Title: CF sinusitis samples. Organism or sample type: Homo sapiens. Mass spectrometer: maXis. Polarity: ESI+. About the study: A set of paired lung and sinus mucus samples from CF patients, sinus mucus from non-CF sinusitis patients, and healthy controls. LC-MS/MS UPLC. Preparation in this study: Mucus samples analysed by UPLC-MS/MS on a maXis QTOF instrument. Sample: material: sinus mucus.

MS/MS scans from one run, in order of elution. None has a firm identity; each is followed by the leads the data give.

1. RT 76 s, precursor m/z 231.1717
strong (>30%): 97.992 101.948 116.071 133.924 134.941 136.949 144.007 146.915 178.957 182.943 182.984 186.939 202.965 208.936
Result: Unknown.

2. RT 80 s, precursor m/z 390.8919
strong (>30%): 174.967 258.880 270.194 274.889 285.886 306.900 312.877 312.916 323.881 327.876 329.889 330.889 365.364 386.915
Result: Likely inorganic or metal-containing ion.

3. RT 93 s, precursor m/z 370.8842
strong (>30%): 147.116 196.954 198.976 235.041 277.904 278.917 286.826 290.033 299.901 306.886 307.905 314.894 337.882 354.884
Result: Likely inorganic or metal-containing ion.

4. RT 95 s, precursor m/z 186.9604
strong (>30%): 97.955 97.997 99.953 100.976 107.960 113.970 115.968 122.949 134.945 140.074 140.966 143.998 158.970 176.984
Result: Likely inorganic or metal-containing ion.

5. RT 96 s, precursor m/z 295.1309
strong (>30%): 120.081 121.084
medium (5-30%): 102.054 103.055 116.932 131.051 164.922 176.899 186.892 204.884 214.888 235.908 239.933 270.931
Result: Likely formula C14H18N2O5 ([M+H]+, ion C14H19N2O5+). Much of the strong signal is not assigned to this ion.

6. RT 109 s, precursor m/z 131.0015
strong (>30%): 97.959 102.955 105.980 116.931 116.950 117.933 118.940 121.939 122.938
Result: Likely inorganic or metal-containing ion.

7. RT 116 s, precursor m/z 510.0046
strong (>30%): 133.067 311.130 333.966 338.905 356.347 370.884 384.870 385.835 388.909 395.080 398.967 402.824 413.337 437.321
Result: Likely inorganic or metal-containing ion.

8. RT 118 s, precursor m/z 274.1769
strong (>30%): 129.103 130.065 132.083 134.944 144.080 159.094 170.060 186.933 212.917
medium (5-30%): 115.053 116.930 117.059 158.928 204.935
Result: No annotation.

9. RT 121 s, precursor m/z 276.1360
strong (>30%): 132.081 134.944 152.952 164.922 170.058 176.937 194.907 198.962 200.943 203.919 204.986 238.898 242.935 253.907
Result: Tentative composition C14H18N3O3+. Another ion of the same compound would help confirm this. Much of the strong signal is not assigned to this ion.

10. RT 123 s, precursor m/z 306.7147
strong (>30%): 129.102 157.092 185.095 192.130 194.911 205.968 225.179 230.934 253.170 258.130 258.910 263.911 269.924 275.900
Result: Likely inorganic or metal-containing ion.

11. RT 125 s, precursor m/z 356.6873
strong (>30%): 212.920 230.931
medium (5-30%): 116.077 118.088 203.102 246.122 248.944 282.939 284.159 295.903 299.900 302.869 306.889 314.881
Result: No confident match or formula.

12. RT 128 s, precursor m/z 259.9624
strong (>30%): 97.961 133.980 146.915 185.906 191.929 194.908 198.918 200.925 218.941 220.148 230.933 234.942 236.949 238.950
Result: Likely inorganic or metal-containing ion.

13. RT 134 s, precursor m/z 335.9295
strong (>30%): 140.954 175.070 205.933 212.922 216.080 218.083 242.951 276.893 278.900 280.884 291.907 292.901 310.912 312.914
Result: Likely inorganic or metal-containing ion.

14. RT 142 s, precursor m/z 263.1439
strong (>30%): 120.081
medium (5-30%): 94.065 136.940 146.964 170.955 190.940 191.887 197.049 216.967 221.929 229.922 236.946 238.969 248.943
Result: No confident match or formula.

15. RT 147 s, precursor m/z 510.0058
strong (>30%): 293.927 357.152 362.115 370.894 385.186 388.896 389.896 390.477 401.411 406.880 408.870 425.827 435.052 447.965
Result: Likely inorganic or metal-containing ion.

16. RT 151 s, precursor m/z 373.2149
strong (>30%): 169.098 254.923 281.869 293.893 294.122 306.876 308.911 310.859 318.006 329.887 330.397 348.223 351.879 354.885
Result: Tentative composition C21H29N2O4+. Much of the strong signal is not assigned to this ion.

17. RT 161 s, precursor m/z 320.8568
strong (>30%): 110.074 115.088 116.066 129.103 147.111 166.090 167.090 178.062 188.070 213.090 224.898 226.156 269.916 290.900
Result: Unassigned.

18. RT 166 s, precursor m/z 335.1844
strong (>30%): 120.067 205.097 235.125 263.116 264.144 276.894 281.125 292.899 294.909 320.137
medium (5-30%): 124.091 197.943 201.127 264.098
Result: Unassigned.

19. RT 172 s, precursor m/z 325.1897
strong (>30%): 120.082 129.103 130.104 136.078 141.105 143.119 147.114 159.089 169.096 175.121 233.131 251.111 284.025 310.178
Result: No annotation.

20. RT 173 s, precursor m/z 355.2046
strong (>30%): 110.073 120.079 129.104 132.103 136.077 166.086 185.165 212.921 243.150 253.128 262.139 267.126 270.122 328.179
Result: Tentative composition C21H27N2O3+. Much of the strong signal is not assigned to this ion.

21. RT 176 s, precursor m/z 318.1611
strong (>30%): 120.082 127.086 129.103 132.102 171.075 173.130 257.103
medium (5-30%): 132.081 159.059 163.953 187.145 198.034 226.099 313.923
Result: Not annotated.

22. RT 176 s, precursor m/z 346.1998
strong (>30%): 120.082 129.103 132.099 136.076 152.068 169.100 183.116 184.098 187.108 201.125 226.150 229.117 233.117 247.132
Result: Tentative composition C15H28N3O6+.

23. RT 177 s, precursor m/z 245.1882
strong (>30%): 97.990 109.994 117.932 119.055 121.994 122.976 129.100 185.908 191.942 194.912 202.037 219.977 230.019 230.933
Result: Tentative composition C12H25N2O3+. Possibly formed in the source. Much of the strong signal is not assigned to this ion.

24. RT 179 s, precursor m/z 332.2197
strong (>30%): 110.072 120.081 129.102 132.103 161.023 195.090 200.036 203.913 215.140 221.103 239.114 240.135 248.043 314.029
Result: No confident match or formula.

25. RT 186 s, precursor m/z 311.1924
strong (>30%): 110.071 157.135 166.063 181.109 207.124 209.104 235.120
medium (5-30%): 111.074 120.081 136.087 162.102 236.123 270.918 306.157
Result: No annotation.

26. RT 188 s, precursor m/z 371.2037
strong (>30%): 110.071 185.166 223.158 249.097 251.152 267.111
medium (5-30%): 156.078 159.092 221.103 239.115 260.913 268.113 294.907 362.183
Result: Unassigned.

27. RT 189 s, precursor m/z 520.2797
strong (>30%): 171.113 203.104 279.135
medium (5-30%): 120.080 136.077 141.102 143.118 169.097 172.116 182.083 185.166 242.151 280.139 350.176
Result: No annotation.

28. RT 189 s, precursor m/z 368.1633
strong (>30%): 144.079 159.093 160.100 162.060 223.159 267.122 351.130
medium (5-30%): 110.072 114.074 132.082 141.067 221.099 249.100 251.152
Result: Likely formula C20H21N3O4 ([M+H]+, ion C20H22N3O4+).

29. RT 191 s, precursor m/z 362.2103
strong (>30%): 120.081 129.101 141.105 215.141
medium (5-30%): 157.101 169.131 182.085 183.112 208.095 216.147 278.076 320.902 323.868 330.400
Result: Likely formula C19H27N3O4 ([M+H]+, ion C19H28N3O4+).
